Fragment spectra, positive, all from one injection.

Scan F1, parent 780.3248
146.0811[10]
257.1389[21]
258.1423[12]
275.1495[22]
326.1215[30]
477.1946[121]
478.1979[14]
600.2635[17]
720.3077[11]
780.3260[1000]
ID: Precursor loses C6H12O6 to 600.2635. Low-mass fragments fit 146.0811 C6H12NO3+. No formula scored well. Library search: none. Retention 172 s.

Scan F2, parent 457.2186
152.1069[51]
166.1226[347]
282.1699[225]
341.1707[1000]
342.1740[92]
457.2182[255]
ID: Candidate ion formulas, none certain: C21H33N2O9+, score 0.79. The first would be C21H32N2O9 as [M+H]+. If C21H33N2O9+: fragment formulas: 341.1707 C16H25N2O6+, 282.1699 C15H24NO4+, 166.1226 C10H16NO+, 152.1069 C9H14NO+. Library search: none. Retention 186 s.

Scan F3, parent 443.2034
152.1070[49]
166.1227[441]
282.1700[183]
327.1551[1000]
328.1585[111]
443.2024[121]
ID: Candidate ion formulas, none certain: C20H31N2O9+, score 0.60; C21H35N2O4S2+, score 0.10. The first would be C20H30N2O9 as [M+H]+. If C20H31N2O9+: fragments: 327.1551 C15H23N2O6+, 282.1700 C15H24NO4+, 166.1227 C10H16NO+, 152.1070 C9H14NO+. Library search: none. Retention 187 s.

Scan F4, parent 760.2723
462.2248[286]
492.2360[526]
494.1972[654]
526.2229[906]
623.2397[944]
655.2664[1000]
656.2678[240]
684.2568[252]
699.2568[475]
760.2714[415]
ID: No formula scored well. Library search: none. Retention 207 s.

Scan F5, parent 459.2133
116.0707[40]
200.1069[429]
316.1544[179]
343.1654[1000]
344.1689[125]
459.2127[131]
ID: Candidate ion formulas, none certain: C24H31N2O7+, score 0.59. The first would be C24H30N2O7 as [M+H]+. If C24H31N2O7+: fragment formulas: 343.1654 C19H23N2O4+, 316.1544 C18H22NO4+, 200.1069 C13H14NO+, 116.0707 C5H10NO2+. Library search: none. Retention 239 s.

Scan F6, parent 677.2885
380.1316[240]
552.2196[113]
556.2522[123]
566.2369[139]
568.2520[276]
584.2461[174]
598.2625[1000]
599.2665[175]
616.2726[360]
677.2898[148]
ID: Candidate ion formulas, none certain: C26H50N2O16P+, score 0.09. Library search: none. Retention 253 s.

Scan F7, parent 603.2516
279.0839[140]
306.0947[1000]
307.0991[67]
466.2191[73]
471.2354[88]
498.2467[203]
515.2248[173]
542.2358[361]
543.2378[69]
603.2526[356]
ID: Ion formula probably C28H40N2NaO11+. Estimated probability 0.53. Retention 286 s.
Peak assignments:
- 279.0839 C12H16NaO6+
- 306.0947 C13H17NNaO6+
- 466.2191 C25H33NNaO6+ (loss of C3H7NO5)
- 498.2467 C26H37NNaO7+ (loss of C2H3NO4)
- 542.2358 C27H37NNaO9+ (loss of CH3NO2)
- 603.2526 precursor

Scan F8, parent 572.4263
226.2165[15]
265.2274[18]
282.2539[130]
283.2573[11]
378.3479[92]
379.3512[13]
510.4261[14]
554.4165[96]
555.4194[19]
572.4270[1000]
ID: Precursor loses H2O to 554.4165. Candidate ion formulas, none certain: C30H58N3O7+, score 0.57. The first would be C30H57N3O7 as [M+H]+. If C30H58N3O7+: fragments: 554.4165 C30H56N3O6+, 510.4261 C29H56N3O4+, 378.3479 C23H44N3O+, 282.2539 C16H32N3O+, 265.2274 C16H29N2O+, 226.2165 C14H28NO+. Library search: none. Retention 298 s.

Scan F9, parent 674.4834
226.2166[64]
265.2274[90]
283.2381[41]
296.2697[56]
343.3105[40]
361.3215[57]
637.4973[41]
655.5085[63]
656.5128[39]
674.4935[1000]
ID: No formula scored well. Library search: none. Retention 300 s.

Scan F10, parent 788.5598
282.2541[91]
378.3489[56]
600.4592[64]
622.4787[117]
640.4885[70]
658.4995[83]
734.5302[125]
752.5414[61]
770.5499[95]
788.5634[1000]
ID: Precursor loses H2O to 770.5499, 2 H2O to 752.5414, 3 H2O to 734.5302. No formula scored well. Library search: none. Retention 303 s.

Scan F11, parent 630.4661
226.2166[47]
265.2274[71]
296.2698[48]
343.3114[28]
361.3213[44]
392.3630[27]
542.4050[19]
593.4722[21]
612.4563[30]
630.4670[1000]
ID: Precursor loses H2O to 612.4563. Candidate ion formulas, none certain: C33H64N3O8+, score 0.34. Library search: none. Retention 305 s.

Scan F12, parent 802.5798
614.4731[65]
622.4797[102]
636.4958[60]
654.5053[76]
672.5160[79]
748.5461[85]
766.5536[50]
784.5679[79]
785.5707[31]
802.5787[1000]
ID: Precursor loses H2O to 784.5679, 3 H2O to 748.5461. No formula scored well. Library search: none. Retention 308 s.

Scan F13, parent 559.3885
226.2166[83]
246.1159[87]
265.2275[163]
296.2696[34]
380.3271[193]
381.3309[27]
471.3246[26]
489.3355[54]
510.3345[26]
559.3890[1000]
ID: No formula scored well. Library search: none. Retention 311 s.

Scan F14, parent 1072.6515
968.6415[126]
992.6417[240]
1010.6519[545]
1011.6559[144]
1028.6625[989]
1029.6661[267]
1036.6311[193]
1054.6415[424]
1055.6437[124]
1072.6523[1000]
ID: Precursor loses H2O to 1054.6415, 2 H2O to 1036.6311, CO2 to 1028.6625. No formula scored well. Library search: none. Retention 312 s.

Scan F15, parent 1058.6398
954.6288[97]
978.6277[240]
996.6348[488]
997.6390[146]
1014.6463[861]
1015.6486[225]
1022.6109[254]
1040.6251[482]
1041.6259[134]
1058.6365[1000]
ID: Precursor loses H2O to 1040.6251, CO2 to 1014.6463. No formula scored well. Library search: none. Retention 313 s.

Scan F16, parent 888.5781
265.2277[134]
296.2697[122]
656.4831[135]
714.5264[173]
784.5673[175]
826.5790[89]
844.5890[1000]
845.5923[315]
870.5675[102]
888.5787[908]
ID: Precursor loses H2O to 870.5675, CO2 to 844.5890. No formula scored well. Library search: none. Retention 314 s.

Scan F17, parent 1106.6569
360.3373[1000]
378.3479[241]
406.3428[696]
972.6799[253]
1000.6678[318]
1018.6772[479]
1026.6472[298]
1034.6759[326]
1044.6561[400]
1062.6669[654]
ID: Precursor loses CO2 to 1062.6669. No formula scored well. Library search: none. Retention 318 s.

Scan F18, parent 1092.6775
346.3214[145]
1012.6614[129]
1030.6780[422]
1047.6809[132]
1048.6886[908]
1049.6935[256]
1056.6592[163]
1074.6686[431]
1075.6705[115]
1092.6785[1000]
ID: Precursor loses H2O to 1074.6686, 2 H2O to 1056.6592, CO2 to 1048.6886. No formula scored well. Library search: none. Retention 322 s.

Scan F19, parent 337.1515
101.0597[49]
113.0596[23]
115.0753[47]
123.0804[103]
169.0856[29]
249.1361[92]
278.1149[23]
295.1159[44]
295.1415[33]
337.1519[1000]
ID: Ion formula probably C18H22N2NaO3+. This ion alone may not settle the call. Estimated probability 0.51. Retention 324 s.
Peak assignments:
- 101.0597 C5H9O2+
- 113.0596 C6H9O2+
- 115.0753 C6H11O2+
- 123.0804 C8H11O+
- 169.0856 C9H13O3+ (loss of C9H9N2Na)
- 249.1361 C15H18N2Na+ (loss of C3H4O3)
- 278.1149 C16H17NNaO2+ (loss of C2H5NO)
- 295.1415 C16H20N2NaO2+ (loss of C2H2O)
- 337.1519 precursor

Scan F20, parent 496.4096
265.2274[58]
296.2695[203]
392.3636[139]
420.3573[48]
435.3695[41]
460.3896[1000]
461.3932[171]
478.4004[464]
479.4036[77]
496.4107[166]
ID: Ion formula probably C28H54N3O4+. Estimated probability 0.63. Retention 324 s.
Peak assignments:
- 265.2274 C16H29N2O+
- 296.2695 C17H34N3O+
- 392.3636 C24H46N3O+ (loss of C4H8O3)
- 420.3573 C25H46N3O2+ (loss of C3H8O2)
- 460.3896 C28H50N3O2+ (loss of 2 H2O)
- 478.4004 C28H52N3O3+ (loss of H2O)
- 496.4107 precursor

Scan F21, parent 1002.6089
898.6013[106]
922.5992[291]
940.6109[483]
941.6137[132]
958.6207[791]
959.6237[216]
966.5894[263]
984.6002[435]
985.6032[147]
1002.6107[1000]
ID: Precursor loses H2O to 984.6002, 2 H2O to 966.5894, CO2 to 958.6207. No formula scored well. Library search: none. Retention 339 s.

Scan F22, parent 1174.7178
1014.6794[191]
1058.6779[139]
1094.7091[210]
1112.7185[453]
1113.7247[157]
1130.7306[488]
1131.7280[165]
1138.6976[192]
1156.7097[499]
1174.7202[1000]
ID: Precursor loses H2O to 1156.7097, 2 H2O to 1138.6976, CO2 to 1130.7306. No formula scored well. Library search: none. Retention 339 s.

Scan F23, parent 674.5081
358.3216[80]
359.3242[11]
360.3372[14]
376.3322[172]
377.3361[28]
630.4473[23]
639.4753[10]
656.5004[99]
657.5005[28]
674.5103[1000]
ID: C39H68N3O6+; most likely C39H67N3O6 as [M+H]+. No structure assigned. Estimated probability 0.72. Retention 341 s.
Candidates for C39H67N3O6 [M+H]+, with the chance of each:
- CCC1C=CCCC2(CC3CCC4C(C(=O)OCCCCCCCCCCCCCCCC(=O)OC)C5(CCCC(C)O5)NC(N2)N34)O1 0.11
- C=C(C=CC=C(CO)C1CCC2(C(CCCO)C(=C(C)C=O)CCC2(O)CCNC)C1O)CCC=C(C)CNC(CCNC)CCOC 0.04
- CCC1C=CCCC2(CC3CCC4C(C(=O)OCCCCCCCCCCCCCCCC(O)C[O-])C5(CCCC(C)O5)NC(=[N+]34)N2)O1 (in silico) 0.03
- other 0.82
Peak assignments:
- 358.3216 C23H40N3+
- 360.3372 C23H42N3+
- 376.3322 C23H42N3O+
- 630.4473 C36H60N3O6+ (loss of C3H8)
- 639.4753 C39H63N2O5+ (loss of H2O + NH3)
- 656.5004 C39H66N3O5+ (loss of H2O)
- 674.5103 precursor

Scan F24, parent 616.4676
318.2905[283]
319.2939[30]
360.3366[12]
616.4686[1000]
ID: Candidate ion formulas, none certain: C36H62N3O5+, score 0.33. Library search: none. Retention 343 s.

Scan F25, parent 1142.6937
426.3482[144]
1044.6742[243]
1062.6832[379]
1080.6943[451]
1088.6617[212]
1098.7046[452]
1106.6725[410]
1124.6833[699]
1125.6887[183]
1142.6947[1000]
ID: Precursor loses H2O to 1124.6833, 2 H2O to 1106.6725, CO2 to 1098.7046, 3 H2O to 1088.6617. No formula scored well. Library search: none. Retention 343 s.

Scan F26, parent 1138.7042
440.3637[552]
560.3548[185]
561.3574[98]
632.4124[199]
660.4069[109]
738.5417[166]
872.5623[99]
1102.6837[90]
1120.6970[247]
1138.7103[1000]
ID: Ion formula probably C64H100NO16+. A better scan would help confirm this. Estimated probability 0.81. Retention 353 s.
Peak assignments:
- 440.3637 C30H48O2+•
- 1102.6837 C64H96NO14+ (loss of 2 H2O)
- 1120.6970 C64H98NO15+ (loss of H2O)
- 1138.7103 precursor

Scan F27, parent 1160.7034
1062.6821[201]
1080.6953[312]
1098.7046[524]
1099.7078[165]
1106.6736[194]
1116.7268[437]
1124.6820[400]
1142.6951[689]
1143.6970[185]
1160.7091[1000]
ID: Precursor loses H2O to 1142.6951, 2 H2O to 1124.6820, 3 H2O to 1106.6736. No formula scored well. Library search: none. Retention 353 s.

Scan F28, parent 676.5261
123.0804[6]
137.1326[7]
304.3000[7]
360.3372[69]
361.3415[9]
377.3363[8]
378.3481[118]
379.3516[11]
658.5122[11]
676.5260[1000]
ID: Candidate ion formulas, none certain: C39H70N3O6+, score 0.66. The first would be C39H69N3O6 as [M+H]+. If C39H70N3O6+: peaks explained: 658.5122 C39H68N3O5+, 378.3481 C23H44N3O+, 377.3363 C20H45N2O4+, 360.3372 C23H42N3+, 304.3000 C21H38N+, 137.1326 C10H17+, 123.0804 C8H11O+. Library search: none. Retention 355 s.

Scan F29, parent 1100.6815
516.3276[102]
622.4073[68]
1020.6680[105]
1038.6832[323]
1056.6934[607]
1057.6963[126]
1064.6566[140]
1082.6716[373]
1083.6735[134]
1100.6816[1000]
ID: Precursor loses H2O to 1082.6716, 2 H2O to 1064.6566, CO2 to 1056.6934. No formula scored well. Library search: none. Retention 360 s.

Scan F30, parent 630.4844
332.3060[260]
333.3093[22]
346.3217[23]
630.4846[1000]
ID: Candidate ion formulas, none certain: C37H64N3O5+, score 0.32. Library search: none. Retention 361 s.

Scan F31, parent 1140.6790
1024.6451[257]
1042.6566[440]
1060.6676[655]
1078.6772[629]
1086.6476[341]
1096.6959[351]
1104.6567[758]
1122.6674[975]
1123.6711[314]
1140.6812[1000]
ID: Precursor loses H2O to 1122.6674, 2 H2O to 1104.6567, 3 H2O to 1086.6476. No formula scored well. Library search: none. Retention 370 s.

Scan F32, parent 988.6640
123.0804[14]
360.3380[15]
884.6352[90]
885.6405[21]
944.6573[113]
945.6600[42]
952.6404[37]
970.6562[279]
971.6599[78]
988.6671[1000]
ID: Precursor loses H2O to 970.6562, 2 H2O to 952.6404. No formula scored well. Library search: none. Retention 370 s.

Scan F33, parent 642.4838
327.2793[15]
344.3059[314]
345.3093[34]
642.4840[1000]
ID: Candidate ion formulas, none certain: C38H64N3O5+, score 0.26. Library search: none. Retention 373 s.

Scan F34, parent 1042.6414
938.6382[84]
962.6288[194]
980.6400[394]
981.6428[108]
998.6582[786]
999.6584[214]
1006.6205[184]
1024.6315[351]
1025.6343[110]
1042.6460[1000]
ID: Precursor loses H2O to 1024.6315, 2 H2O to 1006.6205. No formula scored well. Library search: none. Retention 374 s.

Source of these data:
Source: Streptomyces sp.
Acquired on: Q Exactive
This injection: method: C18 reversed phase, positive mode DDA, Q Exactive; time: 14 days; extract: methanol; material: culture extract; medium: ISP-2 agar
Study: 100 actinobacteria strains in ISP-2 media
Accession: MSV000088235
